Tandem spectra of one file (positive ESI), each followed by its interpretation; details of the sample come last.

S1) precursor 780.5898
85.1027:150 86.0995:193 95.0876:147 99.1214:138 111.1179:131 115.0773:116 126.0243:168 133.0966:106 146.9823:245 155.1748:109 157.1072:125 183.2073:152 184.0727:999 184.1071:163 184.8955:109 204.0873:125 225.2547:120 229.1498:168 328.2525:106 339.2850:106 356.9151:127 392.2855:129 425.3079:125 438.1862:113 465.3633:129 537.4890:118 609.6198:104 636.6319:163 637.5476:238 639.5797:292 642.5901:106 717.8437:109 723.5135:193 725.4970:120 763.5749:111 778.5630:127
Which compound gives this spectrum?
Best ion formula, uncertain: C45H83NO7P+. It comes off at 9.5 min.

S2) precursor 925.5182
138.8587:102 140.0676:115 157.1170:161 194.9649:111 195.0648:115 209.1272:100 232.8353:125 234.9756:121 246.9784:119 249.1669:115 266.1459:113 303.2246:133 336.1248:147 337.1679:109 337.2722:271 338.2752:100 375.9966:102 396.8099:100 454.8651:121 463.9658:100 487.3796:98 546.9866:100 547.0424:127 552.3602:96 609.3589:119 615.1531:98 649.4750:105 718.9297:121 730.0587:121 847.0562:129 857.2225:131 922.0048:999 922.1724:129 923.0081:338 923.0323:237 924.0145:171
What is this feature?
Best ion formula, uncertain: C45H83O15P2+. Much of the strong signal is not assigned to this ion. It comes off at 6.6 min.

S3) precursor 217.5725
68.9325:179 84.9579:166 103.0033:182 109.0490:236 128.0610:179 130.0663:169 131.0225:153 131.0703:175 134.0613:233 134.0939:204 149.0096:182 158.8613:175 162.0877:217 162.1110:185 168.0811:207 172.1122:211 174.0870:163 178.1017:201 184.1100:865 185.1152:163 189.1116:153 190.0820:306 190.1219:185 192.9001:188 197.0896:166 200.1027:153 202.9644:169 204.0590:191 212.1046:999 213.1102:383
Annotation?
No formula scored well. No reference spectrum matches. It comes off at 6.1 min.

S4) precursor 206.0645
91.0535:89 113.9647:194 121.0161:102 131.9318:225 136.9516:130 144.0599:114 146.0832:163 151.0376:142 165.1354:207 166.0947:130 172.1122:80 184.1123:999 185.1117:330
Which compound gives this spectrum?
No formula scored well. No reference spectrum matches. It comes off at 6.1 min.

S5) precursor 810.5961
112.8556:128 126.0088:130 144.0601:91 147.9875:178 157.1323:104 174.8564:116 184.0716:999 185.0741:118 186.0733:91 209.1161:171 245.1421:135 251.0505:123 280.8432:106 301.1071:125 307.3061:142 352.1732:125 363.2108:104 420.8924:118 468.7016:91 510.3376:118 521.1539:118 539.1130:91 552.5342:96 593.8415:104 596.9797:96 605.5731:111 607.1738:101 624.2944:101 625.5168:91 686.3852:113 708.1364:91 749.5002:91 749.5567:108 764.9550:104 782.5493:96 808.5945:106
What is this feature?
Best ion formula, uncertain: C44H86NNaO8P+. This ion alone may not settle the call. It comes off at 8.1 min.

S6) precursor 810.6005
62.8841:41 98.9863:63 117.0907:35 123.1204:39 123.1513:41 124.9972:95 140.8811:52 146.9785:40 169.0957:38 169.2172:44 184.0742:999[C5H15NO4P+] 185.0740:40 186.0833:59 262.0184:44 270.1832:37 300.8039:40 311.2462:40 315.1652:68 334.9934:35 345.0807:57 412.2229:47 441.2591:41 451.2995:40 468.3065:62[C22H47NO7P+] 480.2675:39 510.1136:51 536.2971:36 540.4019:49[C27H59NO7P+] 582.5897:37 588.5929:47 627.5491:55 665.5817:66 668.6164:44[C41H82NO5+ (loss of C5H3O3P)] 703.4000:42 756.5724:44[C46H79NO5P+ (loss of 3 H2O)] 810.6032:132[precursor]
What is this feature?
Likely the lipid PC 38:4 (C46H84NO8P, [M+H]+). Estimated probability 0.82. It comes off at 8.8 min.

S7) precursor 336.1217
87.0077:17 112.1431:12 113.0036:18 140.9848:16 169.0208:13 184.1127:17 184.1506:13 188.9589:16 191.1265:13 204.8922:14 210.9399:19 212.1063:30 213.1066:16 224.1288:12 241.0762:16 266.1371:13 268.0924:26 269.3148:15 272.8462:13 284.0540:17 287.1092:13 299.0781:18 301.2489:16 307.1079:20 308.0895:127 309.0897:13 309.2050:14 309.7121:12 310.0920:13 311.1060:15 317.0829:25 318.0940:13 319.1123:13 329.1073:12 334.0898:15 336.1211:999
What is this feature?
Best ion formula, uncertain: C18H19NNaO4+. A better scan would help confirm this. It comes off at 6.0 min.

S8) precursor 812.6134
146.9834:68[C4H4O4P+] 184.0739:999[C5H15NO4P+] 185.0772:107 208.0055:89 244.1260:217 268.2948:82 275.0902:78 286.2863:87 317.9062:116 344.2285:117 368.9539:68 396.2295:75[C21H35NO4P+] 423.3885:76 439.8991:89 490.7358:71 504.4012:100 537.3936:73 539.1230:78 552.5358:85[C35H70NO3+] 614.9286:80 621.1850:73 629.5512:75[C41H73O4+ (loss of C5H14NO4P)] 663.4427:78 667.6168:78[C42H84O3P+ (loss of C4H3NO5)] 673.5726:82 675.9272:87 685.6000:73 720.9538:71 725.5674:92 750.5867:82 754.5184:66 756.5606:85 758.5261:71 769.9012:78 809.6168:78 810.5870:245
What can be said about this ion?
Best ion formula, uncertain: C46H87NO8P+. Estimated probability 0.58. It comes off at 8.1 min.

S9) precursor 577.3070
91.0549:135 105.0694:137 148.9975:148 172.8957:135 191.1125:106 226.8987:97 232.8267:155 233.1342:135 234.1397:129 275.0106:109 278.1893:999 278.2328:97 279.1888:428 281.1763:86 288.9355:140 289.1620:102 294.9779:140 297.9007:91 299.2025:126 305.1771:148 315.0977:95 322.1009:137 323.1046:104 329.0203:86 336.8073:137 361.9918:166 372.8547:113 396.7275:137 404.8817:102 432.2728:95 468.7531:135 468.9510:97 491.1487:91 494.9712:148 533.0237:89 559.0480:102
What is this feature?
No formula scored well. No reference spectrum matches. It comes off at 5.6 min.

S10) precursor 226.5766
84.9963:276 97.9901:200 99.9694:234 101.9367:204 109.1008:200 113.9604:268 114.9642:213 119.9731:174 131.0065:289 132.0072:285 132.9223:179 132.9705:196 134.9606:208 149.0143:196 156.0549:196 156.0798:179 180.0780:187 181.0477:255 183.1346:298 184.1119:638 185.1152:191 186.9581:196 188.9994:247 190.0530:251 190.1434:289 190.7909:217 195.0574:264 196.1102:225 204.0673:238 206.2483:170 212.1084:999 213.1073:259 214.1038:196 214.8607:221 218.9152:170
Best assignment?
No formula scored well. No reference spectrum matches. It comes off at 6.1 min.

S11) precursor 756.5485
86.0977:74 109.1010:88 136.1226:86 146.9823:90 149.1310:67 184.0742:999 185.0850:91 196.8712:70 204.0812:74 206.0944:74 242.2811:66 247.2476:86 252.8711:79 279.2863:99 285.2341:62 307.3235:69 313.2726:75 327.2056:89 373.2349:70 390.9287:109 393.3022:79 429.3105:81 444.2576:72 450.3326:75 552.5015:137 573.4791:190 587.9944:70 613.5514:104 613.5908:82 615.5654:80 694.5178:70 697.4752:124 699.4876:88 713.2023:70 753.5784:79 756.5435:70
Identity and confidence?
Mass differences fit C3H9N to 697.4752. No formula scored well. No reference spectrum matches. It comes off at 8.6 min.

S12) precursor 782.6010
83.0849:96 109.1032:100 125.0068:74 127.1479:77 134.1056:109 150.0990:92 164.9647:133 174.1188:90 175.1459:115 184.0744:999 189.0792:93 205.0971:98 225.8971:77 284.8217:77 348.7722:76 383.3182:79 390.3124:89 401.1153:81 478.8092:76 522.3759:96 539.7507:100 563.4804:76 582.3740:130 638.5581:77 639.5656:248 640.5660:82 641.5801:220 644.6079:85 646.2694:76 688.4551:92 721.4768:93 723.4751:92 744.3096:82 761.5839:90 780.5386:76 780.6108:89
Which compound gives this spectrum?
Mass differences fit C2H8NO4P to 641.5801. No formula scored well. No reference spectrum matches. It comes off at 9.2 min.

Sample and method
MS platform: maXis
Method: C18 reverse phase, ESI positive, maXis impact HD
Run type: pooled QC
Title: GF vs. SPF Mouse Duodenum
Tags: duodenum, bile acid, mice
MassIVE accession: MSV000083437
